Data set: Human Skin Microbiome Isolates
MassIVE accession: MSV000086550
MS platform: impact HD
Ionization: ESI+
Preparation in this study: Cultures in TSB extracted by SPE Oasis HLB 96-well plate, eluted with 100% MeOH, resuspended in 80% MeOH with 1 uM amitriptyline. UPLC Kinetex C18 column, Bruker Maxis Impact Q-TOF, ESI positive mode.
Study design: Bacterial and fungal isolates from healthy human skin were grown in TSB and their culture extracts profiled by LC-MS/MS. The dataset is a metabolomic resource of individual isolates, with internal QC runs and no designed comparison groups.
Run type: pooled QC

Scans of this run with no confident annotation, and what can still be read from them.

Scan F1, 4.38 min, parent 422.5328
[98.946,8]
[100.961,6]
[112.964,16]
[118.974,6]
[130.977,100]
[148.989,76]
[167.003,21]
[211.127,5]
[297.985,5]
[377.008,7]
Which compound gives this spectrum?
Likely inorganic or metal-containing ion.

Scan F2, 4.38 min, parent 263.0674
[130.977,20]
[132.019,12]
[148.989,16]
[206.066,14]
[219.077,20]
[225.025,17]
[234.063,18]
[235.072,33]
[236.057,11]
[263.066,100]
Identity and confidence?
Probably not a sample metabolite as such: calcium adduct ion, CaC9H16N2O3Na+.

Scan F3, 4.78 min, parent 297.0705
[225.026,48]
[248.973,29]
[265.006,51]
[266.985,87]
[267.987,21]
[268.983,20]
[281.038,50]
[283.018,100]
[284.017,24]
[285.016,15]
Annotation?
Likely metal adduct ion.

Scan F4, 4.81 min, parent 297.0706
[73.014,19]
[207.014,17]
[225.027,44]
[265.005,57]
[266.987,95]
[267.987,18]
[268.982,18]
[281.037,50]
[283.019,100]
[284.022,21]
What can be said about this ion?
Likely metal adduct ion.

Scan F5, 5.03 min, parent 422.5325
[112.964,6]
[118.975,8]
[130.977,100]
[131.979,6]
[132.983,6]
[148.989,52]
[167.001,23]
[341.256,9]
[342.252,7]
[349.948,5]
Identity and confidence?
Likely inorganic or metal-containing ion.

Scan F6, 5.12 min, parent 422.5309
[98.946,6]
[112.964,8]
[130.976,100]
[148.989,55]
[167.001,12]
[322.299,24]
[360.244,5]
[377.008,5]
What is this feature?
Likely inorganic or metal-containing ion.

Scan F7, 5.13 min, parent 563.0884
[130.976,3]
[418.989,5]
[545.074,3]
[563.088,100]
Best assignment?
Likely inorganic or metal-containing ion. This scan alone may not settle the call.

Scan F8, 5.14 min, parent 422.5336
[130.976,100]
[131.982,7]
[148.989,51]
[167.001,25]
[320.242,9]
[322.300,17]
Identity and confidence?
Likely inorganic or metal-containing ion.

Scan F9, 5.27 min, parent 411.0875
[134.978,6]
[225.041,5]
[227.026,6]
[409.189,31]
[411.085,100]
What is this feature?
Likely inorganic or metal-containing ion. This scan alone may not settle the call.

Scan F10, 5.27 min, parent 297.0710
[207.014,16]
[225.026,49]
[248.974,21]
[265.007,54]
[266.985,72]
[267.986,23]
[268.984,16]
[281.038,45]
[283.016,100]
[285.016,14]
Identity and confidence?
Likely metal adduct ion.

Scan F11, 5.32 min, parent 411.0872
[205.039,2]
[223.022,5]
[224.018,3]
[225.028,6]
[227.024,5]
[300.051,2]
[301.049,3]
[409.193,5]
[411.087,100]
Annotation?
Likely metal adduct ion.

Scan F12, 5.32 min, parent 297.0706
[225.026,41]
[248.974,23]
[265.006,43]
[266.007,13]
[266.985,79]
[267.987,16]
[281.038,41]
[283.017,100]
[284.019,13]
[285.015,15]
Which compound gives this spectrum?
Likely metal adduct ion.

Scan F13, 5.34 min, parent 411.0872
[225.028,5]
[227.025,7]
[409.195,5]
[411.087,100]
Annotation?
Likely inorganic or metal-containing ion. This scan alone may not settle the call.

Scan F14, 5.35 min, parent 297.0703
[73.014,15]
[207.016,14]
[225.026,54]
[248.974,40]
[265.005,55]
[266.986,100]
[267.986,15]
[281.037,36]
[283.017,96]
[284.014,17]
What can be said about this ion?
Likely metal adduct ion.

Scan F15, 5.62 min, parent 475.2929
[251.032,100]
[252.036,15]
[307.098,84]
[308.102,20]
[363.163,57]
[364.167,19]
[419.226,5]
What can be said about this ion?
Tentative composition C26H35N8O+. This ion alone may not settle the call. Some main peaks are unassigned, so the spectrum may be mixed.
